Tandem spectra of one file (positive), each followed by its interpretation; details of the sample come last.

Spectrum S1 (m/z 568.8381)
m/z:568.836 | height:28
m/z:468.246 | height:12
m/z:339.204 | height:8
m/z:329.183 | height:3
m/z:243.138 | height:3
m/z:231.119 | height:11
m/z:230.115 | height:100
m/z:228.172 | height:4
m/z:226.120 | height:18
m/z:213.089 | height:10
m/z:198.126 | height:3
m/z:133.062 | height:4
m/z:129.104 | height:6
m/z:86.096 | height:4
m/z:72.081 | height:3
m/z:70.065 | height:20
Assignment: By mass alone: 129.104 C6H13N2O+, 70.065 C4H8N+. Often a marker: 70.065 (proline immonium); isomers are possible. RT = 326 s

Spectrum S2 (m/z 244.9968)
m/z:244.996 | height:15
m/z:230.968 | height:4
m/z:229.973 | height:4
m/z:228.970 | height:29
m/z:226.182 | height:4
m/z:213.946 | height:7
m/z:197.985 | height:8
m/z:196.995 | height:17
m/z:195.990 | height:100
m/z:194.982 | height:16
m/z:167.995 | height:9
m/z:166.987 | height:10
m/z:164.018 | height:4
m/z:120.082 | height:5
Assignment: Ion C9H10NOS3+, likely [M+H]+ of C9H9NOS3; structure open. Class: Benzothiazoles. The selected precursor is its M+1 isotope peak. RT = 467 s

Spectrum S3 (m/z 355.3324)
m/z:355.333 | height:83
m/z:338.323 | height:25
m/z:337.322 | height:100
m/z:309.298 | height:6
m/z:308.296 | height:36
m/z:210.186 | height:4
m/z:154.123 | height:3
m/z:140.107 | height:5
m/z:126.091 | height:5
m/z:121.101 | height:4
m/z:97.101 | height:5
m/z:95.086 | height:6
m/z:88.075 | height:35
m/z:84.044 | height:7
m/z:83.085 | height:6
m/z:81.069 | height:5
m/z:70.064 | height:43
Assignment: Ion C21H43N2O2+, likely [M+H]+ of C21H42N2O2; structure open. RT = 671 s.
Fragment ions: 355.333 C21H43N2O2+ (precursor); 337.322 C21H41N2O+ (loss of H2O); 308.296 C20H38NO+ (loss of CH5NO); 140.107 C8H14NO+; 126.091 C7H12NO+; 97.101 C7H13+; 95.086 C7H11+; 88.075 C4H10NO+; 84.044 C4H6NO+

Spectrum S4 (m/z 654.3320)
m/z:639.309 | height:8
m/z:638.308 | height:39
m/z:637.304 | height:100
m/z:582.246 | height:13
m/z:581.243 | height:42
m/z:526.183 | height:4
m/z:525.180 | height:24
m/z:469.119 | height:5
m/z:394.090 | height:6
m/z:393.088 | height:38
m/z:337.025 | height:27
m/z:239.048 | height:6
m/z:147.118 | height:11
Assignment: Ion formula probably C33H54NO8P2+. A better scan would help confirm this. RT = 951 s.
Fragment ions: 637.304 C33H51O8P2+ (loss of NH3); 581.243 C29H43O8P2+ (loss of C4H11N); 525.180 C25H35O8P2+; 469.119 C21H27O8P2+; 393.088 C15H23O8P2+; 147.118 C11H15+

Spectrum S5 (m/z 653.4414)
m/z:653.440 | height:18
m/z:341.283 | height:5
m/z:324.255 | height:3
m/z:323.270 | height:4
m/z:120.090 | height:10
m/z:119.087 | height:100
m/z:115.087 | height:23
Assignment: By mass alone: 119.087 C9H11+, 115.087 C5H11N2O+. RT = 1170 s

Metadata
Sample origin: Burkholderia
Instrument: impact
Run details: extract: ethyl acetate; time: 48 h; medium: LB; strain: Burkholderia cenocepacia J2315
Project: Burkholderia trimethoprim LB
Accession: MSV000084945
